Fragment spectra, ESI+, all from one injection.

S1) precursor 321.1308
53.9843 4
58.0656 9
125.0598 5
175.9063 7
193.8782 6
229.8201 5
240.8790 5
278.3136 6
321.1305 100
The ion is C15H22NaO6+. Another ion of the same compound would help confirm this. Retention time: 3.0 min.

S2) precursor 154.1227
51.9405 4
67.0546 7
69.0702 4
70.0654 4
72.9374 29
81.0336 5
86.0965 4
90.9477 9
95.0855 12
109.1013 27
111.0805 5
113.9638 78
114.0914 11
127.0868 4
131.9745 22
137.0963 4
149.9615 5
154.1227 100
Best ion formula, uncertain: C9H16NO+. Retention time: 3.0 min.

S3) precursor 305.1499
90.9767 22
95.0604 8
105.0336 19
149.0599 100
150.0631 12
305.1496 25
Best ion formula, uncertain: C16H21N2O4+. (p = 0.54). Retention time: 3.0 min.
Peaks: 95.0604 C5H7N2+ | 105.0336 C7H5O+ | 149.0599 C9H9O2+ | 305.1496 precursor

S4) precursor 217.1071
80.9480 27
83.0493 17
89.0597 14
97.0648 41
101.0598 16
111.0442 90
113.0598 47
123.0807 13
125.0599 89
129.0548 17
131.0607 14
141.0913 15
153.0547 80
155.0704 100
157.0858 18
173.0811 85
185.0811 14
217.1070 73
Best ion formula, uncertain: C10H17O5+. (p = 0.69). Retention time: 3.0 min.
Peaks: 83.0493 C5H7O+ | 89.0597 C4H9O2+ | 97.0648 C6H9O+ | 101.0598 C5H9O2+ | 111.0442 C6H7O2+ | 113.0598 C6H9O2+ | 123.0807 C8H11O+ (C2H6O4 lost) | 125.0599 C7H9O2+ (C3H8O3 lost) | 129.0548 C6H9O3+ (C4H8O2 lost) | 141.0913 C8H13O2+ (C2H4O3 lost) | 153.0547 C8H9O3+ (C2H8O2 lost) | 155.0704 C8H11O3+ (C2H6O2 lost) | 157.0858 C8H13O3+ (C2H4O2 lost) | 173.0811 C8H13O4+ (C2H4O lost) | 185.0811 C9H13O4+ (CH4O lost) | 217.1070 precursor

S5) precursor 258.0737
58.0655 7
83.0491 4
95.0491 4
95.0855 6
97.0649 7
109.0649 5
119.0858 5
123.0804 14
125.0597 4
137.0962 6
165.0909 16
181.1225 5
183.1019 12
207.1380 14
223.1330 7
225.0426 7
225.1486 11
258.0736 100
Best ion formula, uncertain: C12H13NNaO4+. (p = 0.54). Retention time: 3.0 min.
Peaks: 58.0655 C3H8N+ | 83.0491 C5H7O+ | 95.0491 C6H7O+ | 95.0855 C7H11+ | 97.0649 C6H9O+ | 109.0649 C7H9O+ | 119.0858 C9H11+ | 123.0804 C8H11O+ | 125.0597 C7H9O2+ | 137.0962 C9H13O+ | 165.0909 C10H13O2+ (C2NNaO2 lost) | 258.0736 precursor

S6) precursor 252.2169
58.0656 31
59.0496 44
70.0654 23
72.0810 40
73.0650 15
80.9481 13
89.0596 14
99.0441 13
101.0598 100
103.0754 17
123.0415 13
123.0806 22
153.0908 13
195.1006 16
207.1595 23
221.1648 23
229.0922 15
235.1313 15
Losses from the precursor: C2H7N to 207.1595. No confident formula. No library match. Retention time: 3.1 min.

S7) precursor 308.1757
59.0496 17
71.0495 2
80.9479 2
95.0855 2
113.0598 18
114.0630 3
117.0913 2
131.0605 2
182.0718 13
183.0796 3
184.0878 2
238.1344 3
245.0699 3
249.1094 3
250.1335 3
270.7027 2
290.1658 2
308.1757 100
C19H22N3O+; most likely C19H21N3O as [M+H]+. No structure assigned. (p = 0.71). Retention time: 3.1 min.
Peaks: 59.0496 C3H7O+ | 71.0495 C4H7O+ | 95.0855 C7H11+ | 131.0605 C8H7N2+ | 182.0718 C11H8N3+ | 184.0878 C11H10N3+ | 238.1344 C15H16N3+ (C4H6O lost) | 250.1335 C16H16N3+ (C3H6O lost) | 290.1658 C19H20N3+ (H2O lost) | 308.1757 precursor

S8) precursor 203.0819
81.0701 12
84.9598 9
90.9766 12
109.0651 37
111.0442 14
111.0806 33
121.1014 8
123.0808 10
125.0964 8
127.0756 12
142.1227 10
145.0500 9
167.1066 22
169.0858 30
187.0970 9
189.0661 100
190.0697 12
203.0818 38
Best ion formula, uncertain: C11H11N2O2+. (p = 0.63). Retention time: 3.1 min.
Peaks: 109.0651 C7H9O+ (C4H2N2O lost) | 111.0442 C6H7O2+ (C5H4N2 lost) | 189.0661 C10H9N2O2+ (CH2 lost) | 203.0818 precursor

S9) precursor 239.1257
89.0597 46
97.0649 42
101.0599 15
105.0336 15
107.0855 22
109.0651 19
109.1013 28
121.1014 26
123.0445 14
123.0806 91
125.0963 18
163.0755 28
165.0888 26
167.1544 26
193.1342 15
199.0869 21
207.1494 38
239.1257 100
Best ion formula, uncertain: C11H20NaO4+. (p = 0.53). Retention time: 3.1 min.
Peaks: 89.0597 C4H9O2+ | 97.0649 C6H9O+ | 101.0599 C5H9O2+ | 105.0336 C7H5O+ | 107.0855 C8H11+ | 109.0651 C7H9O+ | 109.1013 C8H13+ | 121.1014 C9H13+ | 123.0445 C7H7O2+ | 123.0806 C8H11O+ | 125.0963 C8H13O+ | 165.0888 C8H14NaO2+ (C3H6O2 lost) | 239.1257 precursor
Ranked candidates for C11H20O4 [M+Na]+: Dimethyl azelate, COC(=O)CCCCCCCC(=O)OC, p=0.23 | 10-Methoxy-10-oxodecanoic acid, COC(=O)CCCCCCCCC(=O)O, p=0.05 | something else, p=0.72

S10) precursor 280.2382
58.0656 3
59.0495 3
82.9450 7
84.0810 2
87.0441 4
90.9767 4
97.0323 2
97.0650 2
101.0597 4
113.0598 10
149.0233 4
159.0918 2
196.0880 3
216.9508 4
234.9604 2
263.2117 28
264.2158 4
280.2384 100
Losses from the precursor: NH3 to 263.2117. By mass alone: 84.0810 C5H10N+, 59.0495 C3H7O+, 58.0656 C3H8N+. No confident formula. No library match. Retention time: 3.1 min.

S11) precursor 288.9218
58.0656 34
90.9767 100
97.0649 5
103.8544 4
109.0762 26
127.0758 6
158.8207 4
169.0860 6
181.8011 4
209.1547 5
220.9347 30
By mass alone: 58.0656 C3H8N+. No confident formula. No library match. Retention time: 3.1 min.

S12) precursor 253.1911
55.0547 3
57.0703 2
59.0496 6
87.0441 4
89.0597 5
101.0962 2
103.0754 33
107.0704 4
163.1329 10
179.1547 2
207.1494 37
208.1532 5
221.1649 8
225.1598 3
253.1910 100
Best ion formula, uncertain: C14H25N2O2+. A better scan would help confirm this. (p = 0.67). Retention time: 3.1 min.
Peaks: 55.0547 C4H7+ | 57.0703 C4H9+ | 59.0496 C3H7O+ | 87.0441 C4H7O2+ | 101.0962 C6H13O+ | 103.0754 C5H11O2+ | 179.1547 C11H19N2+ (C3H6O2 lost) | 207.1494 C12H19N2O+ (C2H6O lost) | 221.1649 C13H21N2O+ (CH4O lost) | 225.1598 C12H21N2O2+ (C2H4 lost) | 253.1910 precursor

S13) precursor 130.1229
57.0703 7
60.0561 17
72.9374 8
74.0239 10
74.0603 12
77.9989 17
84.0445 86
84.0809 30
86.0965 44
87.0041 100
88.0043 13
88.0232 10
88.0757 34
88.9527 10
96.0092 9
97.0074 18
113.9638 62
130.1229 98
Best ion formula, uncertain: C7H16NO+. Much of the strong signal is not assigned to this ion. Retention time: 3.1 min.

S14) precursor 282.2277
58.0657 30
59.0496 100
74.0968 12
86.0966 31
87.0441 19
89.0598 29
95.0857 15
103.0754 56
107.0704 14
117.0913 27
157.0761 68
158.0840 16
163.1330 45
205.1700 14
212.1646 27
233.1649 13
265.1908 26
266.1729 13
By mass alone: 163.1330 C8H19O3+, 107.0704 C4H11O3+, 74.0968 C4H12N+, 59.0496 C3H7O+, 58.0657 C3H8N+. No confident formula. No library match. Retention time: 3.2 min.

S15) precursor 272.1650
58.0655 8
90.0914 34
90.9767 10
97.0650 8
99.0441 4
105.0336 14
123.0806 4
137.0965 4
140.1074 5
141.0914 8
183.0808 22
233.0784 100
The ion is C17H22NO2+. A better scan would help confirm this. Much of the strong signal is not assigned to this ion. Retention time: 3.2 min.

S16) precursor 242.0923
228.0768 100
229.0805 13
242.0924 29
Best ion formula, uncertain: C13H12N3O2+. (p = 0.72). Retention time: 3.2 min.
Peaks: 228.0768 C12H10N3O2+ (CH2 lost) | 242.0924 precursor

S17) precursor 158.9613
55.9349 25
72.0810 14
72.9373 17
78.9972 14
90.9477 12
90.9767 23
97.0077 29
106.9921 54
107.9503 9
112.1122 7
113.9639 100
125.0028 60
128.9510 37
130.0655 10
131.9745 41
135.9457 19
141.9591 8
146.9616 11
Likely inorganic or metal-containing ion. (p = 0.80). Retention time: 3.2 min.

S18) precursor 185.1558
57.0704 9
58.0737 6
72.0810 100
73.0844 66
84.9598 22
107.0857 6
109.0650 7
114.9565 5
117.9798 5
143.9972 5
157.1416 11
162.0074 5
By mass alone: 57.0704 C4H9+. No confident formula. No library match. Retention time: 3.3 min.

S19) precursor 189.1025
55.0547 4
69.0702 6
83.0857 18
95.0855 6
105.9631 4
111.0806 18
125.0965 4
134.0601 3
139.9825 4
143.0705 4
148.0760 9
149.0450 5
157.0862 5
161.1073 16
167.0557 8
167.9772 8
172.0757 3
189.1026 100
Best ion formula, uncertain: C11H13N2O+. (p = 0.80). Retention time: 3.3 min.
Peaks: 55.0547 C4H7+ | 69.0702 C5H9+ | 95.0855 C7H11+ (C4H2N2O lost) | 111.0806 C7H11O+ (C4H2N2 lost) | 134.0601 C8H8NO+ (C3H5N lost) | 148.0760 C9H10NO+ (C2H3N lost) | 161.1073 C10H13N2+ (CO lost) | 172.0757 C11H10NO+ (NH3 lost) | 189.1026 precursor

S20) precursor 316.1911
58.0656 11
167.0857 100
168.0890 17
Best ion formula, uncertain: C19H26NO3+. (p = 0.54). Retention time: 3.3 min.
Peaks: 58.0656 C3H8N+ | 167.0857 C13H11+
Ranked candidates for C19H25NO3 [M+H]+: (5alpha,6beta)-4,5-Epoxy-3,6-dimethoxy-17-methylmorphinan, COc1ccc2c3c1OC1C(OC)CCC4C(C2)N(C)CCC341, p=0.11 | something else, p=0.89

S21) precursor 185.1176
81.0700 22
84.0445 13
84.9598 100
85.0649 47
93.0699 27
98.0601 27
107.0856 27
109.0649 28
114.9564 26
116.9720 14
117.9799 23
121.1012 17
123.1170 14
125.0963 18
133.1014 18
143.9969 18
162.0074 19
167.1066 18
Losses from the precursor: H2O to 167.1066, C2H4O2 to 125.0963, CH2O2 + H2O to 121.1012. By mass alone: 133.1014 C10H13+, 123.1170 C9H15+, 121.1012 C9H13+, 107.0856 C8H11+, 93.0699 C7H9+, 81.0700 C6H9+. No confident formula. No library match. Retention time: 3.5 min.

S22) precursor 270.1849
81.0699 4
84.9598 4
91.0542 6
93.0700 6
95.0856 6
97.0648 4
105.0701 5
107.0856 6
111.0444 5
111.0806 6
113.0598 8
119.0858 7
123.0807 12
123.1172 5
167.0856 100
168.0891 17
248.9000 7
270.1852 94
Best ion formula, uncertain: C18H24NO+. Class: Benzene and substituted derivatives. (p = 0.69). Retention time: 3.5 min.
Peaks: 81.0699 C6H9+ | 91.0542 C7H7+ | 93.0700 C7H9+ | 95.0856 C7H11+ | 97.0648 C6H9O+ | 105.0701 C8H9+ | 107.0856 C8H11+ | 111.0806 C7H11O+ | 119.0858 C9H11+ | 123.0807 C8H11O+ | 123.1172 C9H15+ | 167.0856 C13H11+ | 270.1852 precursor

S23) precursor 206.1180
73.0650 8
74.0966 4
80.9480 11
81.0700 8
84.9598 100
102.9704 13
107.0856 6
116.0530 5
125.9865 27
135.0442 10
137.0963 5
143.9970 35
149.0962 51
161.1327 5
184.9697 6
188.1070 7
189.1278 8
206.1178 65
Best ion formula, uncertain: C12H16NO2+. Much of the strong signal is not assigned to this ion. Retention time: 3.5 min.

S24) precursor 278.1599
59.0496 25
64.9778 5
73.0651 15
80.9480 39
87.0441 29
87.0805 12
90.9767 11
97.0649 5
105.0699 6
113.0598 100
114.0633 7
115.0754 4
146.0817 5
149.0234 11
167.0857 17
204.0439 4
Best ion formula, uncertain: C12H24NO6+. (p = 0.63). Retention time: 3.6 min.
Peaks: 59.0496 C3H7O+ | 73.0651 C4H9O+ | 87.0441 C4H7O2+ | 87.0805 C5H11O+ | 97.0649 C6H9O+ | 105.0699 C8H9+ | 113.0598 C6H9O2+ | 115.0754 C6H11O2+ | 149.0234 C8H5O3+

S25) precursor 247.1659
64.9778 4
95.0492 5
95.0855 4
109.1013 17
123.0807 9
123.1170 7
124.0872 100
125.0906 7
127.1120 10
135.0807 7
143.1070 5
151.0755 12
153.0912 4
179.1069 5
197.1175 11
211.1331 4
Best ion formula, uncertain: C12H19N6+. A better scan would help confirm this. (p = 0.86). Retention time: 3.6 min.
Peaks: 95.0855 C7H11+ | 109.1013 C8H13+ | 124.0872 C6H10N3+

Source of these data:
Run details: a blank or control run
Accession: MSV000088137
